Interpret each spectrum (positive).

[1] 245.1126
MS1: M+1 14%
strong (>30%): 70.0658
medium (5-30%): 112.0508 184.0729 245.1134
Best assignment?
[M+H]+ of C10H16N2O5; a weak lead is Prolylglutamic acid, O=C(O)CCC(NC(=O)C1CCCN1)C(=O)O or something close to it. Class: Carboxylic acids and derivatives. RT = 492 s Collision energy 35.
Peak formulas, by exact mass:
- 245.1134 precursor
- 184.0729 C9H12O4+•
- 70.0658 C4H8N+ (C6H9NO5 lost)
Candidates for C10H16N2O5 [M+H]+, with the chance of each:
- Prolylglutamic acid, O=C(O)CCC(NC(=O)C1CCCN1)C(=O)O, p=0.70
- not listed, p=0.30

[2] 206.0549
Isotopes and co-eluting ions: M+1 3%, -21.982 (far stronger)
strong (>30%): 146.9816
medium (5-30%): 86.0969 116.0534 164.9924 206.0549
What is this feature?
Likely Phosphocholine, C[N+](C)(C)CCOP(=O)([O-])O (C5H14NO4P, [M+Na]+). RT = 495 s Collision energy 35.
Peak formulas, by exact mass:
- 206.0549 precursor
- 146.9816 C2H5NaO4P+ (C3H9N lost)
- 86.0969 C5H12N+ (H2NaO4P lost)
Candidates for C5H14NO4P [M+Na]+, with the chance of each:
- Phosphocholine, C[N+](C)(C)CCOP(=O)([O-])O, p=0.82
- not listed, p=0.18

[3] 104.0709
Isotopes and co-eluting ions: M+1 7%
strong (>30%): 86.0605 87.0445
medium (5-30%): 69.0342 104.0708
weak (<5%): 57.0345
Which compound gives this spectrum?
Likely gamma-Aminobutyric acid, NCCCC(=O)O (C4H9NO2, [M+H]+). RT = 498 s Collision energy 35.
Peak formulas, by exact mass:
- 104.0708 precursor
- 87.0445 C4H7O2+ (NH3 lost)
- 86.0605 C4H8NO+ (H2O lost)
- 69.0342 C4H5O+ (H2O + NH3 lost)
Candidates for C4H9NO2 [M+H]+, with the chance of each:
- gamma-Aminobutyric acid, NCCCC(=O)O, p=0.75
- not listed, p=0.25

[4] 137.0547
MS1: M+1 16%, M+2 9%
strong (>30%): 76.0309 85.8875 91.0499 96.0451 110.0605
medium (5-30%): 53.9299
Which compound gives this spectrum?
Precursor loses CH2O2 to 91.0499. No formula scored well. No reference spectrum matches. RT = 502 s Collision energy 35.

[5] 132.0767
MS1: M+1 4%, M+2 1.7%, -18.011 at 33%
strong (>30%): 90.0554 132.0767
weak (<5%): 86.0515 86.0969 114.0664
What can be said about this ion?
Tentatively Creatine, CN(CC(=O)O)C(=N)N (C4H9N3O2, [M+H]+). Class: Carboxylic acids and derivatives. RT = 508 s Collision energy 35.
Peak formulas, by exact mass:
- 132.0767 precursor
- 90.0554 C3H8NO2+ (CH2N2 lost)
Candidates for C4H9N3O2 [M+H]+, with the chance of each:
- Creatine, CN(CC(=O)O)C(=N)N, p=0.68
- not listed, p=0.32

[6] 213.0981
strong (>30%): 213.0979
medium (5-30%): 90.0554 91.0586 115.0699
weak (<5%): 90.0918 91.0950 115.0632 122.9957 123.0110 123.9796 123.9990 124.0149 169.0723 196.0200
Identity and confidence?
Composition C7H18NO4S+; not identified further. What was isolated is the M+1 isotope of that ion. The spectrum may be mixed. RT = 508 s Collision energy 35.

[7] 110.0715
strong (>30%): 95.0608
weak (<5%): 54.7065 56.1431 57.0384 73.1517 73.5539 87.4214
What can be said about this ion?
Tentative composition C5H8N3+. This scan alone may not settle the call. RT = 511 s Collision energy 35.

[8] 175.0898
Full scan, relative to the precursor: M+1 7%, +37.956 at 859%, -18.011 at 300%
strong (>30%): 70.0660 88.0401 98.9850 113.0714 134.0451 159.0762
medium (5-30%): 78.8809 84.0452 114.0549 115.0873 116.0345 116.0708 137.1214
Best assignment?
Fragments with one fitting formula: 115.0873 C5H11N2O+, 113.0714 C5H9N2O+, 84.0452 C4H6NO+, 70.0660 C4H8N+. Often a marker: 84.0452 (glutamate or glutamine fragment), 70.0660 (proline immonium); isomers are possible. No formula scored well. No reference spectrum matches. RT = 515 s Collision energy 35.

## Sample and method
Organism or sample type: Mus musculus
MS platform: Thermo Q Exactive Orbitrap
Treatment: 13C-glucose infusion of dam for 3 hours
Material: fetal brain
Health: normal pregnancy (euglycemic)
Time: embryonic day 12
Genotype: wild type dam
Sample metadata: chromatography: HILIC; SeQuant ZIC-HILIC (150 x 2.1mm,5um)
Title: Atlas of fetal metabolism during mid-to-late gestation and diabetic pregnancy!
